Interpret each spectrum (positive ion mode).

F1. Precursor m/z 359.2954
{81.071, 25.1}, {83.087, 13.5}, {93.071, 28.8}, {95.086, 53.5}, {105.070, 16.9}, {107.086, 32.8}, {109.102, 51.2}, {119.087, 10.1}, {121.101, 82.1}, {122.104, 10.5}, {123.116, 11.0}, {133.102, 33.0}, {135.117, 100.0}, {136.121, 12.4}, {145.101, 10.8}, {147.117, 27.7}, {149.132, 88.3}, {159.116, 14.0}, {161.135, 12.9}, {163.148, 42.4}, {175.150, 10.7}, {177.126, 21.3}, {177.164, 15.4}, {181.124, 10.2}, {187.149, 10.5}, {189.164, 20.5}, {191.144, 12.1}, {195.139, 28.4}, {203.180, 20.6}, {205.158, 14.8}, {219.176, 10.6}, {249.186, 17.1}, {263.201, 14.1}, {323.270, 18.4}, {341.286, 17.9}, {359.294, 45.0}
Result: Tentatively Lithocholic acid, CC(CCC(=O)O)C1CCC2C3CCC4CC(O)CCC4(C)C3CCC12C (C24H40O3, [M+H-H2O]+). Likely class: Steroids and steroid derivatives. RT 6.8 min.
Annotated peaks: 359.294 C24H39O2+ (precursor) | 263.201 C17H27O2+ loss of C7H12 | 249.186 C16H25O2+ loss of C8H14 | 205.158 C14H21O+ loss of C10H18O | 203.180 C15H23+ loss of C9H16O2 | 195.139 C12H19O2+ loss of C12H20 | 191.144 C13H19O+ loss of C11H20O | 189.164 C14H21+ loss of C10H18O2 | 187.149 C14H19+ loss of C10H20O2 | 177.164 C13H21+ loss of C11H18O2 | 163.148 C12H19+ loss of C12H20O2 | 149.132 C11H17+ | 147.117 C11H15+ | 145.101 C11H13+ | 135.117 C10H15+ | 133.102 C10H13+ | 121.101 C9H13+ | 109.102 C8H13+ | 107.086 C8H11+ | 105.070 C8H9+ | 95.086 C7H11+ | 93.071 C7H9+ | 81.071 C6H9+
Chance of each structure for C24H40O3 [M+H-H2O]+: Lithocholic acid, CC(CCC(=O)O)C1CCC2C3CCC4CC(O)CCC4(C)C3CCC12C, p=59% | CC(CCC(=O)O)C1CCC2C3CCC4CCCC(O)C4(C)C3CCC12C, p=4% | 7alpha-Hydroxy-5beta-cholan-24-oic Acid, CC(CCC(=O)O)C1CCC2C3C(O)CC4CCCCC4(C)C3CCC12C, p=3% | not listed, p=34%

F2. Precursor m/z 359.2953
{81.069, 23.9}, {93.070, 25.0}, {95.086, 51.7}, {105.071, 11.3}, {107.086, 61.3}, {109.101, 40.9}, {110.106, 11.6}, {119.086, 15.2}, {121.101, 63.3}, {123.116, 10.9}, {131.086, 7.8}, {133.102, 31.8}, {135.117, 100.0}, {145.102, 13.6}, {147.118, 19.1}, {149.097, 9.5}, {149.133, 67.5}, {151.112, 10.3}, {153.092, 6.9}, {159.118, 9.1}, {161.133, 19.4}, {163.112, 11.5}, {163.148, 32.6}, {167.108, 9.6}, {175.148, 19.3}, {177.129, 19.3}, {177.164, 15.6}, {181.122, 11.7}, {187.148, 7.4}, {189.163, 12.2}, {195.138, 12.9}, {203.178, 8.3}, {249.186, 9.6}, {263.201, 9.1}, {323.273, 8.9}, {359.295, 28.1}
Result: Tentatively Lithocholic acid, CC(CCC(=O)O)C1CCC2C3CCC4CC(O)CCC4(C)C3CCC12C (C24H40O3, [M+H-H2O]+). Likely class: Steroids and steroid derivatives. RT 6.9 min.
Annotated peaks: 359.295 C24H39O2+ (precursor) | 323.273 C24H35+ loss of 2 H2O | 263.201 C17H27O2+ loss of C7H12 | 249.186 C16H25O2+ loss of C8H14 | 195.138 C12H19O2+ loss of C12H20 | 187.148 C14H19+ loss of C10H20O2 | 181.122 C11H17O2+ loss of C13H22 | 177.164 C13H21+ loss of C11H18O2 | 175.148 C13H19+ loss of C11H20O2 | 167.108 C10H15O2+ loss of C14H24 | 163.148 C12H19+ loss of C12H20O2 | 163.112 C11H15O+ loss of C13H24O | 161.133 C12H17+ loss of C12H22O2 | 153.092 C9H13O2+ | 151.112 C10H15O+ | 149.133 C11H17+ | 149.097 C10H13O+ | 147.118 C11H15+ | 135.117 C10H15+ | 133.102 C10H13+ | 131.086 C10H11+ | 121.101 C9H13+ | 119.086 C9H11+ | 109.101 C8H13+ | 107.086 C8H11+ | 105.071 C8H9+ | 95.086 C7H11+ | 93.070 C7H9+ | 81.069 C6H9+
Chance of each structure for C24H40O3 [M+H-H2O]+: Lithocholic acid, CC(CCC(=O)O)C1CCC2C3CCC4CC(O)CCC4(C)C3CCC12C, p=60% | CC(CCC(=O)O)C1CCC2C3CCC4CCCC(O)C4(C)C3CCC12C, p=4% | 7alpha-Hydroxy-5beta-cholan-24-oic Acid, CC(CCC(=O)O)C1CCC2C3C(O)CC4CCCCC4(C)C3CCC12C, p=3% | not listed, p=33%

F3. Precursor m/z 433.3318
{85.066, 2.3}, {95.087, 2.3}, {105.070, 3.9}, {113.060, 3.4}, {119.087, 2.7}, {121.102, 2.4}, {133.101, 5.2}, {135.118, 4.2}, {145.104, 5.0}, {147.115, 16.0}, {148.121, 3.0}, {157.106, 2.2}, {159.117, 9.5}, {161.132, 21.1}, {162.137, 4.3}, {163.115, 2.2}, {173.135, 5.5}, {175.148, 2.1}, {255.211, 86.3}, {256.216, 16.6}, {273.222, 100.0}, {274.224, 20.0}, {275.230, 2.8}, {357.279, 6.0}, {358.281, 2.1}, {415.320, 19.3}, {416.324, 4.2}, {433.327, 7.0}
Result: [M+H]+ of C27H44O4; a weak lead is Barbourgenin, CC1C2C(CC3C4CCC5CC(O)CCC5(C)C4CCC32C)OC12CCC(CO)CO2 or something close to it. RT 6.9 min.
Annotated peaks: 433.327 C27H45O4+ (precursor) | 415.320 C27H43O3+ loss of H2O | 357.279 C24H37O2+ loss of C3H8O2 | 273.222 C19H29O+ loss of C8H16O3 | 255.211 C19H27+ loss of C8H18O4 | 161.132 C12H17+ | 159.117 C12H15+ | 133.101 C10H13+

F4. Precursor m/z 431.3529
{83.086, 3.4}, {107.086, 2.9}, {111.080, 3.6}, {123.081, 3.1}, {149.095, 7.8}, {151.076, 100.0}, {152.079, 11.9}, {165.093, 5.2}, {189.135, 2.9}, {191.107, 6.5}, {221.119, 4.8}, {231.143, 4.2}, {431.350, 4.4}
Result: C28H47O3+; most likely C28H46O3 as [M+H]+. No structure assigned. Likely class: Prenol lipids. This scan alone may not settle the call. RT 7.4 min.
Annotated peaks: 431.350 C28H47O3+ (precursor) | 191.107 C12H15O2+ | 151.076 C9H11O2+
Chance of each structure for C28H46O3 [M+H]+: Cc1c(O)cc2c(c1C)OC(C)(C(=O)CCC(C)CCCC(C)CCCC(C)C)CC2 (in silico), p=7% | Cc1c(O)cc2c(c1C)OC(C)(CCCC(C)CCCC(C)CCCC(C)C)CC2=O, p=4% | not listed, p=89%

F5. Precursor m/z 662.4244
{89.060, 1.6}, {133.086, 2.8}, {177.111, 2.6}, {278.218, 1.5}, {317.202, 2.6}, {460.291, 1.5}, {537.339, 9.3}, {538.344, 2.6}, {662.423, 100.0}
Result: Small ions: 133.086 C6H13O3+, 89.060 C4H9O2+. Often a marker: 133.086 (polyethylene glycol unit), 89.060 (polyethylene glycol unit); isomers are possible. RT 7.4 min.

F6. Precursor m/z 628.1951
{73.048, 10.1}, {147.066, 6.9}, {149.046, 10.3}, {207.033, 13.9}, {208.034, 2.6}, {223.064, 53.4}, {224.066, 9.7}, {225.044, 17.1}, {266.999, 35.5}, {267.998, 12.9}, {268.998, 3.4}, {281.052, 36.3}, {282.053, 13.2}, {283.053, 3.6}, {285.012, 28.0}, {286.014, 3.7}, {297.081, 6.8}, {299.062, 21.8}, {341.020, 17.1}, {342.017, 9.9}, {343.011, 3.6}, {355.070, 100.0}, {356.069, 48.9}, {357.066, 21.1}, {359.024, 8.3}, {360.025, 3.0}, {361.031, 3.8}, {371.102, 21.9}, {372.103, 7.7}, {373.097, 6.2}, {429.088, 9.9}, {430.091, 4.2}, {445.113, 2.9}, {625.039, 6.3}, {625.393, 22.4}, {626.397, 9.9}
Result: Small ions: 149.046 C6H5N4O+, 147.066 C6H11O4+. RT 8.8 min.

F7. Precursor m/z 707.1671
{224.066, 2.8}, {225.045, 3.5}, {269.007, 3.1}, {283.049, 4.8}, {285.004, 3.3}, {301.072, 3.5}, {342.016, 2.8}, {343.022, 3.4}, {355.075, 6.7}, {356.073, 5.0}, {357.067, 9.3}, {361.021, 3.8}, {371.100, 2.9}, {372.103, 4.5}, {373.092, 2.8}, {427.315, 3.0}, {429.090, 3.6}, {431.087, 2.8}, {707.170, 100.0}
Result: Likely siloxane background ion. This scan alone may not settle the call. RT 9.3 min.

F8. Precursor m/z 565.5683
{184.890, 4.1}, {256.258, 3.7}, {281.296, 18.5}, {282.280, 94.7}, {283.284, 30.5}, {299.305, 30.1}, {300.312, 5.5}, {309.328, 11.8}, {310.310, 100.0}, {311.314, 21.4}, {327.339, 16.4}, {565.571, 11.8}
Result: Likely N-[2-(hexadecanoylamino)ethyl]octadecanamide, CCCCCCCCCCCCCCCCCC(=O)NCCNC(=O)CCCCCCCCCCCCCCC or a close isomer (C36H72N2O2, [M+H]+). Likely class: Fatty Acyls. RT 9.4 min.
Annotated peaks: 565.571 C36H73N2O2+ (precursor) | 310.310 C20H40NO+ | 309.328 C20H41N2+ | 282.280 C18H36NO+ | 281.296 C18H37N2+
Chance of each structure for C36H72N2O2 [M+H]+: N-[2-(hexadecanoylamino)ethyl]octadecanamide, CCCCCCCCCCCCCCCCCC(=O)NCCNC(=O)CCCCCCCCCCCCCCC, p=73% | not listed, p=27%

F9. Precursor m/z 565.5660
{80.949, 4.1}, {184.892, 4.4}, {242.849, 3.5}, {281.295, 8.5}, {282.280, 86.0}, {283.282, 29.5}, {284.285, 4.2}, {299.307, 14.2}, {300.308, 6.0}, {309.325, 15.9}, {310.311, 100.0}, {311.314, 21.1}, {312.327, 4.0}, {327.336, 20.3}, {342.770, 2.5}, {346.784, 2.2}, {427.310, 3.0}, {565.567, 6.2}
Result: Likely N-[2-(hexadecanoylamino)ethyl]octadecanamide, CCCCCCCCCCCCCCCCCC(=O)NCCNC(=O)CCCCCCCCCCCCCCC or a close isomer (C36H72N2O2, [M+H]+). Likely class: Fatty Acyls. RT 9.4 min.
Annotated peaks: 565.567 C36H73N2O2+ (precursor) | 310.311 C20H40NO+ | 282.280 C18H36NO+ | 281.295 C18H37N2+
Chance of each structure for C36H72N2O2 [M+H]+: N-[2-(hexadecanoylamino)ethyl]octadecanamide, CCCCCCCCCCCCCCCCCC(=O)NCCNC(=O)CCCCCCCCCCCCCCC, p=73% | not listed, p=27%

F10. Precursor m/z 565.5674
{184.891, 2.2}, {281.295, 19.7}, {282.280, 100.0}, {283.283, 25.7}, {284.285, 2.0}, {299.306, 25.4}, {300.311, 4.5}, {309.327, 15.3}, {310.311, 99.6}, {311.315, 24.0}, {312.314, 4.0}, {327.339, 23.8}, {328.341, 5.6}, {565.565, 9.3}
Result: Likely N-[2-(hexadecanoylamino)ethyl]octadecanamide, CCCCCCCCCCCCCCCCCC(=O)NCCNC(=O)CCCCCCCCCCCCCCC or a close isomer (C36H72N2O2, [M+H]+). Likely class: Fatty Acyls. RT 9.5 min.
Annotated peaks: 565.565 C36H73N2O2+ (precursor) | 327.339 C20H43N2O+ | 310.311 C20H40NO+ | 309.327 C20H41N2+ | 299.306 C18H39N2O+ | 282.280 C18H36NO+ | 281.295 C18H37N2+
Chance of each structure for C36H72N2O2 [M+H]+: N-[2-(hexadecanoylamino)ethyl]octadecanamide, CCCCCCCCCCCCCCCCCC(=O)NCCNC(=O)CCCCCCCCCCCCCCC, p=73% | not listed, p=27%

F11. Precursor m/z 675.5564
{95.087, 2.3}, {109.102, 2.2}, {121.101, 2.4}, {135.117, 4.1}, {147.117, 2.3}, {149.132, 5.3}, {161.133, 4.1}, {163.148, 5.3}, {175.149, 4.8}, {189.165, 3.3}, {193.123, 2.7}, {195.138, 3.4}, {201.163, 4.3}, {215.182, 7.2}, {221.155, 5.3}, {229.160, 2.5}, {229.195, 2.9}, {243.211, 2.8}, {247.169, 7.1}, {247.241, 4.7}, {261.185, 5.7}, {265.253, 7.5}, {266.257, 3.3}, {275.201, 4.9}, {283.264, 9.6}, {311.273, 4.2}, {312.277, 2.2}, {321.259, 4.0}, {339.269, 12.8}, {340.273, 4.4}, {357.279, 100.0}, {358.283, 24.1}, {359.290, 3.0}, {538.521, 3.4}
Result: C42H75O6+; most likely C42H74O6 as [M+H]+. No structure assigned. Likely class: Steroids and steroid derivatives. RT 9.6 min.
Annotated peaks: 357.279 C24H37O2+ | 339.269 C24H35O+ | 311.273 C23H35+ | 283.264 C18H35O2+ | 275.201 C18H27O2+ | 265.253 C18H33O+ | 261.185 C17H25O2+ | 247.169 C16H23O2+ | 175.149 C13H19+ | 163.148 C12H19+ | 161.133 C12H17+ | 135.117 C10H15+
Chance of each structure for C42H74O6 [M+H]+: CCCCCCC(O)CCCCCCCCCCC(=O)OC1CCC2(C)C(CCC3C2CC(O)C2(C)C(C(C)CCC(=O)O)CCC32)C1 (in silico), p=8% | CCCCCCC(O)CCCCCCCCCCC(=O)OC1CCC2(C)C(C1)CC(O)C1C2CCC2(C)C(C(C)CCC(=O)O)CCC12 (in silico), p=6% | not listed, p=86%

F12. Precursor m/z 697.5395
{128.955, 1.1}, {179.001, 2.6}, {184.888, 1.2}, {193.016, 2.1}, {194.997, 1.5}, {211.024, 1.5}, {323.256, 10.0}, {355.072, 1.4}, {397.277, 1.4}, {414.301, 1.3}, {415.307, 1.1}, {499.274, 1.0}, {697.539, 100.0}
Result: Ion formula probably C42H74NaO6+. This scan alone may not settle the call. RT 9.6 min.

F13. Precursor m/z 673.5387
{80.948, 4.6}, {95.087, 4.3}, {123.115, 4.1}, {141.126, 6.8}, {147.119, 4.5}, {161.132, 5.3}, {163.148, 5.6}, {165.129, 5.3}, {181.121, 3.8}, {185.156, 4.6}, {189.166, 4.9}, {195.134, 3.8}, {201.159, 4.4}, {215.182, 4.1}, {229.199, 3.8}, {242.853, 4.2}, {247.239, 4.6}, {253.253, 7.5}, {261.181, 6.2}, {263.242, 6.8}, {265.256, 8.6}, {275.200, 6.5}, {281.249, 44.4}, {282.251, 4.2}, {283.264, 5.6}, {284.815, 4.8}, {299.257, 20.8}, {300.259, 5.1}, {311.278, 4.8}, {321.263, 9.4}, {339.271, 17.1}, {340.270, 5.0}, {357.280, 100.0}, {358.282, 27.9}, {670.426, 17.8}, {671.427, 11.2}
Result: Composition C42H73O6+; not identified further. This scan alone may not settle the call. RT 9.6 min.

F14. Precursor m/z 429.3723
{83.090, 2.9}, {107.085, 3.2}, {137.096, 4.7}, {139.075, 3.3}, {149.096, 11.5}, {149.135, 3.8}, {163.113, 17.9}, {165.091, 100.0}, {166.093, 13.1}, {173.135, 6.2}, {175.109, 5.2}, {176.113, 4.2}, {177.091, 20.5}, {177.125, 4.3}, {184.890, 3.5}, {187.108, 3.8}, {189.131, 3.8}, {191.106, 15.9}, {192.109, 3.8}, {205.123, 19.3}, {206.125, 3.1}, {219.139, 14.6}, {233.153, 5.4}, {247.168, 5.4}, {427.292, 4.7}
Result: C29H49O2+; most likely C29H48O2 as [M+H]+. No structure assigned. Likely class: Prenol lipids. RT 9.7 min.
Annotated peaks: 219.139 C14H19O2+ | 205.123 C13H17O2+ | 191.106 C12H15O2+ | 177.091 C11H13O2+ | 165.091 C10H13O2+ | 163.113 C11H15O+ | 149.096 C10H13O+ | 137.096 C9H13O+
Chance of each structure for C29H48O2 [M+H]+: C=C(C)CCCC(C)CCCC(C)CCCC1(C)CCc2c(C)c(O)c(C)c(C)c2O1, p=30% | C=C(C)C(CCC(C)CCCC(C)C)CCC1(C)CCc2c(C)c(O)c(C)c(C)c2O1, p=3% | not listed, p=67%

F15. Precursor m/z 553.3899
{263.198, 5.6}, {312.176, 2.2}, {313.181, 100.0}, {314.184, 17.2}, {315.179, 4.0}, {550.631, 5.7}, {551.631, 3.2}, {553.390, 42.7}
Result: C30H58NaO5S+; most likely C30H58O5S as [M+Na]+. No structure assigned. RT 9.8 min.
Annotated peaks: 553.390 C30H58NaO5S+ (precursor) | 313.181 C15H30NaO3S+ | 263.198 C15H28NaO2+
Chance of each structure for C30H58O5S [M+Na]+: Didodecyl 3,3'-sulphinylbispropionate, CCCCCCCCCCCCOC(=O)CC[S+]([O-])CCC(=O)OCCCCCCCCCCCC, p=37% | not listed, p=63%

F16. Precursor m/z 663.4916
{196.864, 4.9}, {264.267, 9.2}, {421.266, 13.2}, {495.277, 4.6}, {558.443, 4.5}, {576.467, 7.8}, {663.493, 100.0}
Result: Composition C36H68N2NaO7+; not identified further. This scan alone may not settle the call. RT 9.9 min.

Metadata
Species: Homo sapiens
Instrument: maXis
Preparation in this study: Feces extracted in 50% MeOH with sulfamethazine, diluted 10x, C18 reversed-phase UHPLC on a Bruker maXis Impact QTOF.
Material: feces
Treatment: with buffer
Method: C18 RP-UHPLC, Bruker maXis Impact
Clinical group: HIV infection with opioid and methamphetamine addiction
Extract: 50% methanol
Title: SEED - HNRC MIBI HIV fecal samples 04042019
